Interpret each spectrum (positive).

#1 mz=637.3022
337.023 = 59 = C11H15O8P2+, 393.085 = 150 = C15H23O8P2+, 469.116 = 44 = C21H27O8P2+ loss of C12H24, 525.178 = 364 = C25H35O8P2+ loss of C8H16, 581.241 = 999 = C29H43O8P2+ loss of C4H8, 637.303 = 139 = precursor
Which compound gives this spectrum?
Best ion formula, uncertain: C33H51O8P2+. This ion alone may not settle the call. Estimated probability 0.68. tR 7.9 min.

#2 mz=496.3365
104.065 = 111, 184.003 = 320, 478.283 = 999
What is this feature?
Best ion formula, uncertain: C24H51NO7P+. Much of the strong signal is not assigned to this ion. tR 7.5 min.

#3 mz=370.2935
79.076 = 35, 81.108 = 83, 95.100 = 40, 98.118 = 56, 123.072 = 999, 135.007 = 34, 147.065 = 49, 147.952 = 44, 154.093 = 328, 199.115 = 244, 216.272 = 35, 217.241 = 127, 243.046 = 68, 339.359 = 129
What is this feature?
Best ion formula, uncertain: C21H40NO4+. A better scan would help confirm this. Much of the strong signal is not assigned to this ion. tR 8.7 min.

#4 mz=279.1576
95.085 = 273 = C7H11+ loss of C9H12O4, 109.101 = 206 = C8H13+ loss of C8H10O4, 123.116 = 182 = C9H15+ loss of C7H8O4, 135.117 = 83 = C10H15+ loss of C6H8O4, 137.132 = 199 = C10H17+ loss of C6H6O4, 149.023 = 999 = C8H5O3+ loss of C8H18O, 149.132 = 57 = C11H17+ loss of C5H6O4, 151.147 = 64 = C11H19+ loss of C5H4O4, 163.149 = 50, 173.131 = 71 = C13H17+ loss of C3H6O4, 195.137 = 65 = C12H19O2+ loss of C4H4O2, 209.153 = 96 = C13H21O2+ loss of C3H2O2, 223.168 = 52 = C14H23O2+ loss of C2O2, 261.221 = 157
Annotation?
Likely formula C16H22O4 ([M+H]+, ion C16H23O4+). Class: Benzene and substituted derivatives. Estimated probability 0.98. tR 8.9 min.
Ranked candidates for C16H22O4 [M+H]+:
Dibutyl phthalate, CCCCOC(=O)c1ccccc1C(=O)OCCCC, p=0.30
Diisobutyl phthalate, CC(C)COC(=O)c1ccccc1C(=O)OCC(C)C, p=0.10
MEHP, CCCCC(CC)COC(=O)c1ccccc1C(=O)O, p=0.04
none of these, p=0.56

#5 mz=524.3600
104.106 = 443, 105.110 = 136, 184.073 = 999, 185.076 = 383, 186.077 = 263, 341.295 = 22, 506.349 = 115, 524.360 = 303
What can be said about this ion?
Best ion formula, uncertain: C26H53NO7P+. The selected precursor is its M+2 isotope peak. Estimated probability 0.81. tR 7.7 min.

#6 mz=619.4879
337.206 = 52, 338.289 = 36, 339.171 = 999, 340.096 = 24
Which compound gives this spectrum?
Best ion formula, uncertain: C36H68NaO6+. A better scan would help confirm this. tR 8.7 min.

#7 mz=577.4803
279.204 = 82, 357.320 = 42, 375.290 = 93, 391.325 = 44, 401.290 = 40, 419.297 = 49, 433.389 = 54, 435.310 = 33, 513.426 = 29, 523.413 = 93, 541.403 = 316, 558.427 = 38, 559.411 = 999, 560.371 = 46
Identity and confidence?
Composition C36H65O5+; not identified further. A better scan would help confirm this. Much of the strong signal is not assigned to this ion. tR 8.3 min.

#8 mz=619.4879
337.235 = 40 = C18H34NaO4+, 338.238 = 16, 339.250 = 658 = C18H36NaO4+, 619.489 = 999 = precursor
Which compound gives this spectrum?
Best ion formula, uncertain: C36H68NaO6+. Estimated probability 0.84. tR 8.7 min.

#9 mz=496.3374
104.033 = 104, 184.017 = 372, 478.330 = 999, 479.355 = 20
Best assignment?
Composition C24H51NO7P+; not identified further. May be an in-source fragment. tR 7.8 min.

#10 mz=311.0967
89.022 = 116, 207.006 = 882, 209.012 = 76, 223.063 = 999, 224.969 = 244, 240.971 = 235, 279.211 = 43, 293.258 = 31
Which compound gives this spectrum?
Reads as siloxane background ion. A better scan would help confirm this. Estimated probability 0.93. tR 8.2 min.

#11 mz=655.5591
104.992 = 133, 184.073 = 75, 254.034 = 27, 262.051 = 40, 301.134 = 35, 301.211 = 999 = C15H29N2O4+, 373.166 = 86, 375.182 = 286, 377.196 = 131, 386.257 = 28, 466.712 = 26, 573.418 = 72, 573.657 = 30
Best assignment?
Best ion formula, uncertain: C38H75N2O6+. A better scan would help confirm this. Estimated probability 0.73. tR 8.6 min.

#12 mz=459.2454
146.981 = 224 = C2H5NaO4P+, 176.992 = 7, 313.273 = 180 = C19H37O3+ loss of C2H4NaO4P, 335.254 = 6, 415.221 = 30 = C19H37NaO6P+ loss of C2H4O, 459.247 = 999 = precursor
What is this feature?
Tentatively C=COP(=O)(O)OCC(O)COC(=O)CCCCCCCCCCCCCCC or a related isomer (C21H41O7P, [M+Na]+). Class: Glycerophospholipids. Estimated probability 0.51. tR 7.6 min.
Ranked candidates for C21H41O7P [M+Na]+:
C=COP(=O)(O)OCC(O)COC(=O)CCCCCCCCCCCCCCC, p=0.25
CCCCCCCCCCCCCCCC(=O)OCC(O)COP1(=O)OCCO1 (in silico), p=0.10
none of these, p=0.65

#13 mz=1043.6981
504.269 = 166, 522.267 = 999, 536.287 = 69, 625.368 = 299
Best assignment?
Composition C52H105N2O14P2+; not identified further. A better scan would help confirm this. Much of the strong signal is not assigned to this ion. tR 7.7 min.

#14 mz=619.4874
337.234 = 33 = C18H34NaO4+, 339.250 = 557 = C18H36NaO4+, 619.489 = 999 = precursor
What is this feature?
Best ion formula, uncertain: C36H68NaO6+. Estimated probability 0.84. tR 8.9 min.

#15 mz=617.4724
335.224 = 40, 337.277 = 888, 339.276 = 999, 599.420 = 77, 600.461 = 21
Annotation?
Best ion formula, uncertain: C36H66NaO6+. A better scan would help confirm this. tR 8.4 min.

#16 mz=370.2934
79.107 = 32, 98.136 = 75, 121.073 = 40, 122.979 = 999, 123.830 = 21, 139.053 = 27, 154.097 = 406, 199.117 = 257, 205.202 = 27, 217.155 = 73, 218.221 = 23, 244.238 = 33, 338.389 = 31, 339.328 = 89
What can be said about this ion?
Best ion formula, uncertain: C21H40NO4+. A better scan would help confirm this. tR 8.4 min.

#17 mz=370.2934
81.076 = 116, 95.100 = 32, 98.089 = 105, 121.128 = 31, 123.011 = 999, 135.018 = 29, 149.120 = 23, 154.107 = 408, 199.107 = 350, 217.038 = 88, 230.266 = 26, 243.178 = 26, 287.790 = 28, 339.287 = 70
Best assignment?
Best ion formula, uncertain: C21H40NO4+. A better scan would help confirm this. Much of the strong signal is not assigned to this ion. tR 8.2 min.

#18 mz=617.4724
335.219 = 8 = C18H32NaO4+, 337.234 = 132 = C18H34NaO4+, 339.250 = 134 = C18H36NaO4+, 617.473 = 999 = precursor
Which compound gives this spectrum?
Best ion formula, uncertain: C36H66NaO6+. Estimated probability 0.68. tR 8.4 min.

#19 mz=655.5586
94.894 = 71, 104.992 = 114, 151.887 = 72, 180.949 = 97, 301.211 = 999 = C15H29N2O4+, 373.163 = 138, 375.181 = 504, 377.196 = 113, 576.916 = 69, 599.262 = 88, 613.248 = 79
Identity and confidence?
Best ion formula, uncertain: C38H75N2O6+. A better scan would help confirm this. Estimated probability 0.74. tR 8.8 min.

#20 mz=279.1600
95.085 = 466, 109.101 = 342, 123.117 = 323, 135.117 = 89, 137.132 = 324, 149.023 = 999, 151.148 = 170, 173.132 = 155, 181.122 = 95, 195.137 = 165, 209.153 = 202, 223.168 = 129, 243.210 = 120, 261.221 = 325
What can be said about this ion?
Small ions: 173.132 C13H17+, 151.148 C11H19+, 137.132 C10H17+, 135.117 C10H15+, 123.117 C9H15+, 109.101 C8H13+, 95.085 C7H11+. Formula candidates: C13H27O4S+ 0.21. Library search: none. tR 8.4 min.

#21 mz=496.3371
104.046 = 118, 184.045 = 341, 478.327 = 999 = C24H49NO6P+ loss of H2O
What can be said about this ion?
Best ion formula, uncertain: C24H51NO7P+. Estimated probability 0.84. tR 7.6 min.

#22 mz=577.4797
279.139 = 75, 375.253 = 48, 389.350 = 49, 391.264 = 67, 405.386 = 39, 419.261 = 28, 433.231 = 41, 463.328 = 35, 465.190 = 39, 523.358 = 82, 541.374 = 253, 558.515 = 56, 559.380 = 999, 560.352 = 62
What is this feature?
Best ion formula, uncertain: C36H65O5+. A better scan would help confirm this. Much of the strong signal is not assigned to this ion. tR 8.5 min.

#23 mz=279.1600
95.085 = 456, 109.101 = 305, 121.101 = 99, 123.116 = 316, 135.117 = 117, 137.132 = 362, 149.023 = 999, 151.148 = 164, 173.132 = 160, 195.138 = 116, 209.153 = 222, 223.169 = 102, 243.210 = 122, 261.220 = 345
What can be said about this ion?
Small ions: 173.132 C13H17+, 151.148 C11H19+, 137.132 C10H17+, 135.117 C10H15+, 123.116 C9H15+, 121.101 C9H13+, 109.101 C8H13+, 95.085 C7H11+. Formula candidates: C13H27O4S+ 0.21. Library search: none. tR 8.3 min.

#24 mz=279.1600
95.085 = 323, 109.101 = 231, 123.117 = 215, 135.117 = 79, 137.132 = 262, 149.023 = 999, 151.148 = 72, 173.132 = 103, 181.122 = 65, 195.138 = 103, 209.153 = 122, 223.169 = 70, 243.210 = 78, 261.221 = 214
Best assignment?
Small ions: 173.132 C13H17+, 151.148 C11H19+, 137.132 C10H17+, 135.117 C10H15+, 123.117 C9H15+, 109.101 C8H13+, 95.085 C7H11+. Formula candidates: C13H27O4S+ 0.27. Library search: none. tR 8.7 min.

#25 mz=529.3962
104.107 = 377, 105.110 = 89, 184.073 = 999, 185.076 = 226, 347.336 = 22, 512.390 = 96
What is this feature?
Small ions: 104.107 C5H14NO+. Commonly read as 104.107 (choline), though other structures fit. Formula candidates: C25H58N2O7P+ 0.08. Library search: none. tR 7.8 min.

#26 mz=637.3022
200.164 = 25, 337.023 = 59 = C11H15O8P2+, 393.086 = 168 = C15H23O8P2+, 469.116 = 38, 525.179 = 369 = C25H35O8P2+ loss of C8H16, 581.241 = 999 = C29H43O8P2+ loss of C4H8, 637.304 = 148 = precursor
Best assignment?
Best ion formula, uncertain: C33H51O8P2+. This ion alone may not settle the call. Estimated probability 0.64. tR 8.1 min.

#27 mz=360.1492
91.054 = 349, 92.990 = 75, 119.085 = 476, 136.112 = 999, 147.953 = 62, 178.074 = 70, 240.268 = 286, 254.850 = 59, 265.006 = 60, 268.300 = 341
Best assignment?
Small ions: 136.112 C9H14N+, 119.085 C9H11+, 91.054 C7H7+. Commonly read as 91.054 (benzyl or tropylium), though other structures fit. No confident formula. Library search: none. tR 8.3 min.

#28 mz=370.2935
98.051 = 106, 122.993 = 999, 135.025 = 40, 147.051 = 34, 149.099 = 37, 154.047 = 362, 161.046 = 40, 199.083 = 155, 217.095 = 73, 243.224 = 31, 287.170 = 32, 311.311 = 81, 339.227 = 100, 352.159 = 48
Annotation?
Best ion formula, uncertain: C21H40NO4+. A better scan would help confirm this. Much of the strong signal is not assigned to this ion. tR 8.5 min.

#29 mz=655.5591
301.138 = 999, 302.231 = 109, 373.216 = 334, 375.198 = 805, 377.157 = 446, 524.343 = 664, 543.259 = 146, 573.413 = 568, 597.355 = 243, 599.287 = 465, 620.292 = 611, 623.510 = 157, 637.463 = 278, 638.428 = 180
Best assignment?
Best ion formula, uncertain: C38H75N2O6+. A better scan would help confirm this. tR 8.6 min.

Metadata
Source: Homo sapiens
Acquired on: LTQ Velos ETD
Method: LC-MS/MS lipidomics, positive mode
Clinical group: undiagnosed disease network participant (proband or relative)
Material: blood plasma
Title: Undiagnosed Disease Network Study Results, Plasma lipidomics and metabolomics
